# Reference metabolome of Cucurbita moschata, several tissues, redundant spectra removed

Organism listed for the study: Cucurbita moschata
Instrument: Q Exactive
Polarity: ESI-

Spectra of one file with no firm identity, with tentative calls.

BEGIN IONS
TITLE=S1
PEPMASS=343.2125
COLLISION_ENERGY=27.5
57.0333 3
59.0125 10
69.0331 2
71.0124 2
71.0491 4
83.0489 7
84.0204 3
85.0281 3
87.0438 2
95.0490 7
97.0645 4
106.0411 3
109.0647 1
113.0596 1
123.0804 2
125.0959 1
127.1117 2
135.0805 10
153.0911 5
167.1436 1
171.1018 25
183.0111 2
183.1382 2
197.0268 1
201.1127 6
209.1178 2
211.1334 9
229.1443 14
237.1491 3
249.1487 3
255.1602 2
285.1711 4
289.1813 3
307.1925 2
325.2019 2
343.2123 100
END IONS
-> Possibly a dimer of the ion at 171.1018. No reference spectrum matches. No formula scored well. Precursor loses 3 H2O to 289.1813. By mass alone: 106.0411 C5H4N3-.

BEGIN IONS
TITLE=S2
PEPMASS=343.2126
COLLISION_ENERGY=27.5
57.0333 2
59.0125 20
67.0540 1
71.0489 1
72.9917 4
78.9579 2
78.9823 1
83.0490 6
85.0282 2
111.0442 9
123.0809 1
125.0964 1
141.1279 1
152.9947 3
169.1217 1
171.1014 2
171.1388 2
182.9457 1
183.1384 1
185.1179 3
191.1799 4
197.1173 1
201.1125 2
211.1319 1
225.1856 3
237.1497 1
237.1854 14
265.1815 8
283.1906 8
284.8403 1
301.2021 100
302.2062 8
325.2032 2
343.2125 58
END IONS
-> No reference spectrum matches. Formula candidates: C18H31O6- 0.78. If right, neutral C18H32O6, [M-H]-. Precursor loses C2H2O to 301.2021.

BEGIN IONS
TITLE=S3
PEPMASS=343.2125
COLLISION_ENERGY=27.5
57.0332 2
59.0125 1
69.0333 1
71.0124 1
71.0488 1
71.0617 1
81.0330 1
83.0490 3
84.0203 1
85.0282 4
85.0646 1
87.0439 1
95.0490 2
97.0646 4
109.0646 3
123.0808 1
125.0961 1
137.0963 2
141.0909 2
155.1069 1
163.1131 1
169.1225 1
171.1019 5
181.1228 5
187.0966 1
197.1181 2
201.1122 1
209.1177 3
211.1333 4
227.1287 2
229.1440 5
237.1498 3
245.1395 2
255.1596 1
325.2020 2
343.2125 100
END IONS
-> Possibly a dimer of the ion at 171.1019. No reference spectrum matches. No formula scored well. Precursor loses H2O to 325.2020. By mass alone: 163.1131 C11H15O-, 71.0617 C3H7N2-.

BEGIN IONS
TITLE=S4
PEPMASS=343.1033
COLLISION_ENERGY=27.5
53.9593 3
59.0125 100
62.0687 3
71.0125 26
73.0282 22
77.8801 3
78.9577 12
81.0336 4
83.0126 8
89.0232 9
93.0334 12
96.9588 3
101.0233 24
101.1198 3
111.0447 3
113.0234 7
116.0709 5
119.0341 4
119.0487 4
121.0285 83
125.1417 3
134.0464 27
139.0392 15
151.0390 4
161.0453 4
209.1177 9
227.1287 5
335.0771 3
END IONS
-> Likely formula C15H20O9 ([M-H]-, ion C15H19O9-).

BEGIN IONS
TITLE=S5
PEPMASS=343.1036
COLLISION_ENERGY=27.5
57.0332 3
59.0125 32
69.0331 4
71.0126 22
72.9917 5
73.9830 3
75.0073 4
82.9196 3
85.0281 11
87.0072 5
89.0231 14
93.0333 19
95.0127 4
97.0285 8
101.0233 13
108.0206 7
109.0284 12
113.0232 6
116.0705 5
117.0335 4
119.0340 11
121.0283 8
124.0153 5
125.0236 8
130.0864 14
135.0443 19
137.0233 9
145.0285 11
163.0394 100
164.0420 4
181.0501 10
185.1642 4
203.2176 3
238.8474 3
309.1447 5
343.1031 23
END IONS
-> Likely formula C15H20O9 ([M-H]-, ion C15H19O9-).

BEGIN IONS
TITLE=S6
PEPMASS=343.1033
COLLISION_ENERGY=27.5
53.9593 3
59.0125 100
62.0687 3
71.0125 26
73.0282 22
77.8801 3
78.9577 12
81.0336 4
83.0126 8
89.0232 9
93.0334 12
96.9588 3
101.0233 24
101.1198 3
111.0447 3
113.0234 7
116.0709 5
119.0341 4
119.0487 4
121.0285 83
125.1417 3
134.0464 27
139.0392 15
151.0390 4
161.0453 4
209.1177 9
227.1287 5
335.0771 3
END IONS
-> Likely formula C15H20O9 ([M-H]-, ion C15H19O9-).

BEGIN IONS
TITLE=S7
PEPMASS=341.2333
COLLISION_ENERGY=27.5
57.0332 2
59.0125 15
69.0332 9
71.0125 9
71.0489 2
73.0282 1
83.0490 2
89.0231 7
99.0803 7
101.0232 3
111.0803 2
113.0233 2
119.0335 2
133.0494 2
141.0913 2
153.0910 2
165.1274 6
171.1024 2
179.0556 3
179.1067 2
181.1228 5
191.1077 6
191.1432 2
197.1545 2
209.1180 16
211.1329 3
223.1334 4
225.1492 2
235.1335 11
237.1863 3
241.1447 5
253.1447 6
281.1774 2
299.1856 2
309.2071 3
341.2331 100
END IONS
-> Ion formula C19H33O5-; adduct and structure open.

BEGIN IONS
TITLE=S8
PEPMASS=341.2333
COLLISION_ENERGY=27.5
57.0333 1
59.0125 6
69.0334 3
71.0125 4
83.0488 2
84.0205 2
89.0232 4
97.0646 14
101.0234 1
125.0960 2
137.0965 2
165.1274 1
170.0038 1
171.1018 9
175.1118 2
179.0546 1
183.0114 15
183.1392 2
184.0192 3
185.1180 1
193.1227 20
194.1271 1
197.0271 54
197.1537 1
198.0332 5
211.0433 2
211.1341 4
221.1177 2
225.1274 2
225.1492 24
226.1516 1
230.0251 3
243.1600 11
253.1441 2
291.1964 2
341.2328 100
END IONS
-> Likely formula C19H34O5 ([M-H]-, ion C19H33O5-).
